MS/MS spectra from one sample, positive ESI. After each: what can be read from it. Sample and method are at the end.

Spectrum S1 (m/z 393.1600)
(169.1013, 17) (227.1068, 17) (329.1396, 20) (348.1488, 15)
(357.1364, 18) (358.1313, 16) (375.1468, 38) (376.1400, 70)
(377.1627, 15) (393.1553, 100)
Likely metal adduct ion. Retention 247 s.

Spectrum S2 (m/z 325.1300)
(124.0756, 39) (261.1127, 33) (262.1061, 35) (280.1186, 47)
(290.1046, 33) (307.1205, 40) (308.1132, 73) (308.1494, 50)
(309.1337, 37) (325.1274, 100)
Reads as calcium adduct ion (CaC13H23N3O4+). Retention 247 s.

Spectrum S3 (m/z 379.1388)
(269.1173, 16)(C17H17O3+ loss of C2H6O5) (287.1289, 14)(C17H19O4+ loss of C2H4O4) (315.1245, 19)(C18H19O5+ loss of CH2O2 + H2O) (317.1408, 14)
(333.1368, 14) (361.1293, 27)(C19H21O7+ loss of H2O) (362.1235, 24) (362.1619, 15)
(363.1512, 15) (379.1389, 100)(C19H23O8+ precursor)
Likely formula C19H22O8 ([M+H]+, ion C19H23O8+). This scan alone may not settle the call. Retention 248 s.

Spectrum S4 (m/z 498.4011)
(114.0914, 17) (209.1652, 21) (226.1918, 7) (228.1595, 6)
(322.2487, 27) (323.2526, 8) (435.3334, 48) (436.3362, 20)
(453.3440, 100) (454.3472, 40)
Mass differences fit C2H7N to 453.3440. Formula: undetermined. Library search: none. Retention 249 s.

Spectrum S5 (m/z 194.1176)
(87.0442, 13)(C4H7O2+ loss of C7H9N) (107.0492, 5)(C7H7O+ loss of C4H9NO) (107.0858, 4)(C8H11+ loss of C3H5NO2) (110.0601, 6)(C6H8NO+ loss of C5H8O)
(135.0441, 52)(C8H7O2+ loss of C3H9N) (135.0803, 4)(C9H11O+ loss of C2H5NO) (136.0476, 5) (149.0964, 5)(C10H13O+ loss of CH3NO)
(177.0906, 3)(C11H13O2+ loss of NH3) (194.1177, 100)(C11H16NO2+ precursor)
Likely formula C11H15NO2 ([M+H]+, ion C11H16NO2+). Retention 249 s.

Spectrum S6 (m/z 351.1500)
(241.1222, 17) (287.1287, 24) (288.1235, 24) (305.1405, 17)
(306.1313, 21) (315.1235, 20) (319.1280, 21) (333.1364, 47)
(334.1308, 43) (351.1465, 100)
Formula: undetermined. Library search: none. Retention 249 s.

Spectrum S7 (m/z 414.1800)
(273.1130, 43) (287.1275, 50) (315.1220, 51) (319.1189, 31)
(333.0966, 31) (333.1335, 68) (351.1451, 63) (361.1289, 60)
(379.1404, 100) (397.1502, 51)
Likely metal adduct ion. Retention 250 s.

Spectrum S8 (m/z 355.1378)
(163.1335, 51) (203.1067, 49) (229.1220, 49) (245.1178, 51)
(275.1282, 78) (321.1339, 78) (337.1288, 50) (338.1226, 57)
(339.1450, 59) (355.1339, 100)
Likely metal adduct ion. Retention 250 s.

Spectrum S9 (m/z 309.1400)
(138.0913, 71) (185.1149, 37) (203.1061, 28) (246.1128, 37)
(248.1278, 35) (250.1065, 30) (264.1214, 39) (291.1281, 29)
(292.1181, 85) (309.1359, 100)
Formula: undetermined. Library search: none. Retention 250 s.

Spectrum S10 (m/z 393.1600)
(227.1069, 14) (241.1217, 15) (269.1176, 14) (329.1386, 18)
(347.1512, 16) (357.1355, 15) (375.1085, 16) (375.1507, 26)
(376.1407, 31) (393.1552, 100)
Mass differences fit H2O to 375.1507. Formula: undetermined. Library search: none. Retention 253 s.

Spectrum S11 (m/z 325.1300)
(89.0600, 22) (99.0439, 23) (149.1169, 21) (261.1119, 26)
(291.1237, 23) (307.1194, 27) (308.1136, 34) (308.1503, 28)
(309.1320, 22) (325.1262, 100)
Likely metal adduct ion. Retention 254 s.

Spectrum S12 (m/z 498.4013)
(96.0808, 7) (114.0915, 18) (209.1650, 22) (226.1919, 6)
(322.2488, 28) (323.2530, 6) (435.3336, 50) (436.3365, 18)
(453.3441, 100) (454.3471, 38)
Mass differences fit C2H7N to 453.3441. Small ions: 96.0808 C6H10N+. Formula: undetermined. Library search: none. Retention 254 s.

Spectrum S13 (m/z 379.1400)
(227.1082, 18)(C15H15O2+ loss of C4H8O6) (269.1171, 17)(C17H17O3+ loss of C2H6O5) (274.1068, 21) (287.1273, 17)(C17H19O4+ loss of C2H4O4)
(315.1223, 28)(C18H19O5+ loss of CH2O2 + H2O) (361.1281, 33)(C19H21O7+ loss of H2O) (362.1223, 26) (362.1649, 18)
(363.1461, 19) (379.1387, 100)(C19H23O8+ precursor)
Likely formula C19H22O8 ([M+H]+, ion C19H23O8+). This scan alone may not settle the call. Retention 255 s.

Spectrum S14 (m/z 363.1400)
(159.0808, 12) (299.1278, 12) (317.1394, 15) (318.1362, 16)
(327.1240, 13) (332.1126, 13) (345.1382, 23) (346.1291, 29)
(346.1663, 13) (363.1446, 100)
Formula: undetermined. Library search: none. Retention 255 s.

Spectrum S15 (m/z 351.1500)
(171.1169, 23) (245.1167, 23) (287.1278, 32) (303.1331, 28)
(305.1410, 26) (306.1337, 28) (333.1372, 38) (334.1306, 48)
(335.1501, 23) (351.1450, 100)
Reads as calcium adduct ion (CaC14H31O5S+). Retention 255 s.

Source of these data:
Source given for the study: environmental samples
MS platform: Q Exactive
Study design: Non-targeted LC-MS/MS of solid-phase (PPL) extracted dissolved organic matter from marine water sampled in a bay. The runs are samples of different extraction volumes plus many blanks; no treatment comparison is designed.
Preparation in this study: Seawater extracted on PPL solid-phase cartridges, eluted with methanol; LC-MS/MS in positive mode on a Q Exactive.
This injection: method: positive mode; extract: PPL solid-phase extraction; material: seawater dissolved organic matter
Study: Marine DOM Hawaii K-Bay Survey
Keywords: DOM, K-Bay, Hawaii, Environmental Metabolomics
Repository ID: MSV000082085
